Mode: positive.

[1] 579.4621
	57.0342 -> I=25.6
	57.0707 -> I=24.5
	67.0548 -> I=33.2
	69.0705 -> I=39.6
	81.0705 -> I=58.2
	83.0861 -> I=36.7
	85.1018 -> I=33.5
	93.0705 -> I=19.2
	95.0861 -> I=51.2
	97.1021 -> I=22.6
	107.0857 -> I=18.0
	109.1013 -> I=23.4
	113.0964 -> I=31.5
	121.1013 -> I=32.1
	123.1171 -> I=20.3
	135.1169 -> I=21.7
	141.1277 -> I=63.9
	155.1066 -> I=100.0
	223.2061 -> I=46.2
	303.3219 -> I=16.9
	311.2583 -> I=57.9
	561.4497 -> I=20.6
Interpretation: Best ion formula, uncertain: C35H63O6+. Elutes at 13.2 min.
Fragment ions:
- 57.0342 C3H5O+
- 57.0707 C4H9+
- 67.0548 C5H7+
- 69.0705 C5H9+
- 81.0705 C6H9+
- 83.0861 C6H11+
- 85.1018 C6H13+
- 93.0705 C7H9+
- 95.0861 C7H11+
- 97.1021 C7H13+
- 107.0857 C8H11+
- 109.1013 C8H13+
- 113.0964 C7H13O+
- 121.1013 C9H13+
- 123.1171 C9H15+
- 135.1169 C10H15+
- 141.1277 C9H17O+
- 155.1066 C9H15O2+
- 223.2061 C15H27O+
- 311.2583 C19H35O3+

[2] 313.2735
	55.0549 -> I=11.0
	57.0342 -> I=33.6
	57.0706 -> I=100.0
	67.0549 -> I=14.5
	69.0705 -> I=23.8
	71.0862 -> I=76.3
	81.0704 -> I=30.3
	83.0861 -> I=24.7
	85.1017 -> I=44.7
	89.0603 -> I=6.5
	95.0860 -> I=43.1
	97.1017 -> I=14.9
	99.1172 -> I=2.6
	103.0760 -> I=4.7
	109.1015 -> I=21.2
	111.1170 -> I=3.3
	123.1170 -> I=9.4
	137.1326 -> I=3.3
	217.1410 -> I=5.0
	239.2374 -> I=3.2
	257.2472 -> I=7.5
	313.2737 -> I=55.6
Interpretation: Likely the lipid MG 16:0 (C19H38O4, [M+H-H2O]+). Confidence 0.84. Elutes at 13.2 min.
Fragment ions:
- 55.0549 C4H7+
- 57.0342 C3H5O+
- 57.0706 C4H9+
- 67.0549 C5H7+
- 69.0705 C5H9+
- 71.0862 C5H11+
- 81.0704 C6H9+
- 83.0861 C6H11+
- 85.1017 C6H13+
- 95.0860 C7H11+
- 97.1017 C7H13+
- 103.0760 C5H11O2+
- 109.1015 C8H13+
- 123.1170 C9H15+ (loss of C10H22O3)
- 313.2737 precursor

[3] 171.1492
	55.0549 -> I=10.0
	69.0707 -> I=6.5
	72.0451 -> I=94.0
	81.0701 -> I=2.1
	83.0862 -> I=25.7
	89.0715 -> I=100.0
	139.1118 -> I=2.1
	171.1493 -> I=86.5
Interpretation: C9H19N2O+; most likely C9H18N2O as [M+H]+. No structure assigned. Confidence 0.90. Elutes at 13.3 min.
Chance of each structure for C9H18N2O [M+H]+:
- 3-Cyclohexyl-1,1-dimethylurea, CN(C)C(=O)NC1CCCCC1 0.28
- other 0.72
Fragment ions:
- 55.0549 C4H7+ (loss of C5H12N2O)
- 69.0707 C5H9+ (loss of C4H10N2O)
- 72.0451 C3H6NO+ (loss of C6H13N)
- 83.0862 C6H11+ (loss of C3H8N2O)
- 89.0715 C3H9N2O+ (loss of C6H10)
- 171.1493 precursor

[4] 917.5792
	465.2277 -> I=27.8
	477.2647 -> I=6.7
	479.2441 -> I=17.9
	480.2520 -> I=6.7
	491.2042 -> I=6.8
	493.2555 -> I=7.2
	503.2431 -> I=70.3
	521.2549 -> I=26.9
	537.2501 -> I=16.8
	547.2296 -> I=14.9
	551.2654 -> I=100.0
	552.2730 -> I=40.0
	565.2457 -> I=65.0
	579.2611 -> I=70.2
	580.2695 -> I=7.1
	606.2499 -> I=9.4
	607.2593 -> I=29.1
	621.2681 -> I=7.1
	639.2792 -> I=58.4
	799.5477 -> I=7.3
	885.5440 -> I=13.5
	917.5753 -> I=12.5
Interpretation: Best ion formula, uncertain: C56H77N4O7+. Confidence 0.54. Elutes at 13.3 min.
Chance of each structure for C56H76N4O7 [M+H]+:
- C=Cc1c(C)c2cc3nc(c4c5nc(cc6[nH]c(cc1[nH]2)c(C)c6CC)C(C)=C5C(=O)OC4(OC)C(=O)OC)C(CCC(=O)OCC=C(C)CCCC(C)CCCC(C)CCCC(C)C)C3C 0.27
- C=Cc1c2[nH]c(c1C)C=C1N=C(C(=C(O)C(=O)OC)C3=NC(=CC4=NC(=C2)C(C)=C4CC)C(C)=C3C(=O)OC)C(CCC(=O)OCC=C(C)CCCC(C)CCCC(C)CCCC(C)C)C1C 0.04
- other 0.69
Fragment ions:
- 477.2647 C30H37O5+
- 479.2441 C29H35O6+
- 493.2555 C37H33O+
- 521.2549 C31H37O7+
- 537.2501 C32H33N4O4+
- 551.2654 C30H37N3O7+•
- 552.2730 C30H38N3O7+
- 565.2457 C33H33N4O5+
- 579.2611 C34H35N4O5+
- 606.2499 C37H36NO7+
- 607.2593 C37H37NO7+•
- 917.5753 precursor

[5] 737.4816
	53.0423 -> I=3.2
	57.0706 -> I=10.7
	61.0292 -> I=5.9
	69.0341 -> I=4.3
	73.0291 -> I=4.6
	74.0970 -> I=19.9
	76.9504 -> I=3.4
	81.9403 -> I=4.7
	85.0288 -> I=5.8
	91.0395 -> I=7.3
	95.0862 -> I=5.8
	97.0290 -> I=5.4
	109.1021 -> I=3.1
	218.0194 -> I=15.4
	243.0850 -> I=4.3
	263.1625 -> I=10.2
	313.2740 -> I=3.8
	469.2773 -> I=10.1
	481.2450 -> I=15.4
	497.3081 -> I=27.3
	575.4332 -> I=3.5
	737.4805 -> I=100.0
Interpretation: Low-mass fragments fit 97.0290 C5H5O2+, 95.0862 C7H11+, 91.0395 C3H7O3+, 85.0288 C4H5O2+, 74.0970 C4H12N+, 69.0341 C4H5O+. Elutes at 13.3 min.

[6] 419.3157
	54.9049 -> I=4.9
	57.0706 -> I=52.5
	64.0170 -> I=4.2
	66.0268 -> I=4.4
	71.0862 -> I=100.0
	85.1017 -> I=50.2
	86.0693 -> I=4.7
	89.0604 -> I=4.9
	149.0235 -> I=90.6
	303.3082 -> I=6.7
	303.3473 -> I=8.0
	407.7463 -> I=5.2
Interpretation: Low-mass fragments fit 149.0235 C8H5O3+, 85.1017 C6H13+, 71.0862 C5H11+. Often a marker: 149.0235 (phthalate); isomers are possible. Elutes at 13.3 min.

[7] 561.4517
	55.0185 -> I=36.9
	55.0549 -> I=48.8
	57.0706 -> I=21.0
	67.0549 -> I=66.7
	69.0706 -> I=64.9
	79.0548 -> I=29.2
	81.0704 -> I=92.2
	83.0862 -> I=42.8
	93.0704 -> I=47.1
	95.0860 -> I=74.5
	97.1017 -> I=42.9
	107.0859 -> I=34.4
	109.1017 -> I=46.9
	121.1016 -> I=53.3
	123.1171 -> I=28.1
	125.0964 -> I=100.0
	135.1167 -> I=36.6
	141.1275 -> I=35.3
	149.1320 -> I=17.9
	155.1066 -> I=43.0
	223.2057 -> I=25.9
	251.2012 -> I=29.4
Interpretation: Best ion formula, uncertain: C35H61O5+. Elutes at 13.3 min.
Fragment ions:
- 55.0185 C3H3O+
- 55.0549 C4H7+
- 57.0706 C4H9+
- 67.0549 C5H7+
- 69.0706 C5H9+
- 79.0548 C6H7+
- 81.0704 C6H9+
- 83.0862 C6H11+
- 93.0704 C7H9+
- 95.0860 C7H11+
- 97.1017 C7H13+
- 107.0859 C8H11+
- 109.1017 C8H13+
- 121.1016 C9H13+
- 123.1171 C9H15+
- 125.0964 C8H13O+
- 135.1167 C10H15+
- 141.1275 C9H17O+
- 149.1320 C11H17+
- 155.1066 C9H15O2+
- 223.2057 C15H27O+
- 251.2012 C16H27O2+

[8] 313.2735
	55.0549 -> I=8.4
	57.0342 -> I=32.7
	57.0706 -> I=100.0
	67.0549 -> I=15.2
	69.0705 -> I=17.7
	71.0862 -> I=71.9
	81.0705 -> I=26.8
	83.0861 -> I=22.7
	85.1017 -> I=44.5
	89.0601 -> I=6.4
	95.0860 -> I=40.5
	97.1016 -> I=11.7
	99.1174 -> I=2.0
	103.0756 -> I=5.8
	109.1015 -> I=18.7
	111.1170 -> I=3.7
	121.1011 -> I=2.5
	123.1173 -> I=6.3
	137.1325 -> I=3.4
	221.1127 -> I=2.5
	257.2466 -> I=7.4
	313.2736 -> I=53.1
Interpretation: Likely the lipid MG 16:0 (C19H38O4, [M+H-H2O]+). Confidence 0.84. Elutes at 13.3 min.
Fragment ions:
- 55.0549 C4H7+
- 57.0342 C3H5O+
- 57.0706 C4H9+
- 67.0549 C5H7+
- 69.0705 C5H9+
- 71.0862 C5H11+
- 81.0705 C6H9+
- 83.0861 C6H11+
- 85.1017 C6H13+
- 95.0860 C7H11+
- 97.1016 C7H13+
- 103.0756 C5H11O2+
- 109.1015 C8H13+
- 123.1173 C9H15+ (loss of C10H22O3)
- 313.2736 precursor

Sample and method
Organism: Synechococcus elongatus PCC 6301
MS platform: Q Exactive HF
This injection: material: cell pellet; extract: 80% methanol; setting: shaking flask culture
Project: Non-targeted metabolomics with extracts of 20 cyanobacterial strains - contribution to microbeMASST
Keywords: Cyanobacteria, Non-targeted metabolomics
